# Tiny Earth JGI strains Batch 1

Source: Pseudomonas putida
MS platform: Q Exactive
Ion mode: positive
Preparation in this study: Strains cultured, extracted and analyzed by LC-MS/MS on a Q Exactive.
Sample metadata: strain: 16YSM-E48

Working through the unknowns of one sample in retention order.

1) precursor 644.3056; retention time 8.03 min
tall, 33-100% | 125.0715 [C6H9N2O+] 70.0660 [C4H8N+]
medium, 8-33% | 644.3026 [precursor] 399.1674 343.1979 284.1402 [C16H18N3O2+] 256.1455 [C15H18N3O+] 244.1300 [C10H18N3O4+] 244.0935 [C9H14N3O5+] 229.1189 [C10H17N2O4+] 211.1450 [C11H19N2O2+] 183.1495 [C10H19N2O+] 159.0924 [C10H11N2+] 155.0820 [C7H11N2O2+]
short, 0-8% | 527.2244 127.0872 [C6H11N2O+] 120.0814 [C8H10N+] 86.0970 [C5H12N+]
Result: C30H42N7O9+; most likely C30H41N7O9 as [M+H]+. No structure assigned. Confidence 0.89.
Structure candidates for C30H41N7O9 [M+H]+, most likely first: CC(C)C(NC(=O)C(CCC(N)=O)NC(=O)C(CC(=O)O)NC(=O)C(Cc1c[nH]c2ccccc12)NC(=O)C1CCCN1)C(=O)O (in silico) (0.19); none of these (0.81)

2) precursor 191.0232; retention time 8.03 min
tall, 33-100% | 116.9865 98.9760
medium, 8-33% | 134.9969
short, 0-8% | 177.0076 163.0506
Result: Probably not a sample metabolite as such: calcium adduct ion, CaC5H11O5+. Confidence 0.88.

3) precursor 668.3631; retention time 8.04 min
tall, 33-100% | 555.3152 [C25H43N6O8+] 229.1552 [C11H21N2O3+] 211.1447 [C11H19N2O2+] 183.1498 [C10H19N2O+] 86.0972 [C5H12N+] 70.0660 [C4H8N+]
medium, 8-33% | 458.2616 [C20H36N5O7+] 440.2516 308.1976 [C16H26N3O3+] 248.1248 [C9H18N3O5+] 245.1138 [C10H17N2O5+] 212.1036 [C9H14N3O3+] 126.0555 [C6H8NO2+] 98.0607 [C5H8NO+]
short, 0-8% | 421.2815 409.2460 [C20H33N4O5+] 184.1083 [C8H14N3O2+] 147.0769 [C5H11N2O3+]
Result: C30H50N7O10+; most likely C30H49N7O10 as [M+H]+. No structure assigned. Confidence 0.78.

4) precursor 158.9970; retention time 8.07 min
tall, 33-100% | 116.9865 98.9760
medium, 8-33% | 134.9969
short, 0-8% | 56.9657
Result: Reads as inorganic or metal-containing ion. Confidence 0.80.

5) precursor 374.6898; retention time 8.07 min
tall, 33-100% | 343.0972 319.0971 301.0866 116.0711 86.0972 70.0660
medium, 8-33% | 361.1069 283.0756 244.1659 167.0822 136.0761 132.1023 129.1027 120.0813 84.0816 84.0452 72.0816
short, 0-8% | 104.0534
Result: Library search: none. No confident formula. Small ions: 167.0822 C8H11N2O2+, 136.0761 C8H10NO+, 132.1023 C6H14NO2+, 129.1027 C6H13N2O+, 120.0813 C8H10N+, 116.0711 C5H10NO2+, 86.0972 C5H12N+, 84.0816 C5H10N+.

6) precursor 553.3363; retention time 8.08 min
tall, 33-100% | 326.2082 [C16H28N3O4+] 229.1553 [C11H21N2O3+] 70.0660 [C4H8N+]
medium, 8-33% | 244.1298 [C10H18N3O4+] 200.1399 [C9H18N3O2+] 86.0972 [C5H12N+]
short, 0-8% | 553.3364 [precursor] 325.1880 [C15H25N4O4+] 228.1349 [C10H18N3O3+] 211.1444 [C11H19N2O2+] 195.1136 183.1502 126.0555 [C6H8NO2+] 72.0816
Result: [M+H]+ of C26H44N6O7; a weak lead is CCC(C)C(NC(=O)C(N)CC(N)=O)C(=O)N1CCCC1C(=O)N1CCCC1C(=O)NC(CC(C)C)C(=O)O or something close to it. Class: Polypeptides. A better scan would help confirm this. Confidence 0.52.
Structure candidates for C26H44N6O7 [M+H]+, most likely first: CCC(C)C(NC(=O)C(N)CC(N)=O)C(=O)N1CCCC1C(=O)N1CCCC1C(=O)NC(CC(C)C)C(=O)O (0.30); CCC(C)C(NC(=O)C1CCCN1C(=O)C1CCCN1C(=O)C(NC(=O)C(N)CC(N)=O)C(C)CC)C(=O)O (in silico) (0.09); none of these (0.61)

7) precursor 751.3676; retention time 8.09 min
tall, 33-100% | 413.2405 70.0660 [C4H8N+]
medium, 8-33% | 489.2370 [C24H33N4O7+] 326.1714 [C15H24N3O5+] 322.1768 [C16H24N3O4+] 316.1874 [C14H26N3O5+] 276.1714 [C15H22N3O2+] 263.1399 [C14H19N2O3+] 261.1240 [C14H17N2O3+] 233.1293 [C13H17N2O2+] 208.1089 [C10H14N3O2+] 199.1081 [C9H15N2O3+] 197.1291 [C10H17N2O2+] 181.0977 [C9H13N2O2+] 169.1342 [C9H17N2O+] 136.0762 [C8H10NO+] 86.0972 [C5H12N+] 72.0817 [C4H10N+]
Result: [M+H]+ of C38H50N6O10; a weak lead is CC(C)C(NC(=O)C(N)Cc1ccc(O)cc1)C(=O)N1CCCC1C(=O)NC(CCC(=O)O)C(=O)N1CCCC1C(=O)NC(Cc1ccccc1)C(=O)O or something close to it. Confidence 0.51.

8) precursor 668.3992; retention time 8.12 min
tall, 33-100% | 229.1553 [C11H21N2O3+] 86.0972 [C5H12N+] 70.0660 [C4H8N+]
medium, 8-33% | 668.3995 [precursor] 555.3148 [C25H43N6O8+] 458.2629 [C20H36N5O7+] 440.2513 [C20H34N5O6+] 308.1977 [C16H26N3O3+] 248.1249 [C9H18N3O5+] 245.1137 [C10H17N2O5+] 212.1037 [C9H14N3O3+] 211.1448 [C11H19N2O2+] 183.1498 [C10H19N2O+] 126.0555 [C6H8NO2+] 98.0607 [C5H8NO+]
short, 0-8% | 184.1088 [C8H14N3O2+] 167.0822 [C8H11N2O2+] 147.0768 [C5H11N2O3+]
Result: [M+H]+ of C31H53N7O9; a weak lead is CCC(C)C(N)C(=O)N1CCCC1C(=O)N1CCCC1C(=O)NC(CC(C)C)C(=O)NC(C(=O)NC(CCC(N)=O)C(=O)O)C(C)O or something close to it. Confidence 0.52.
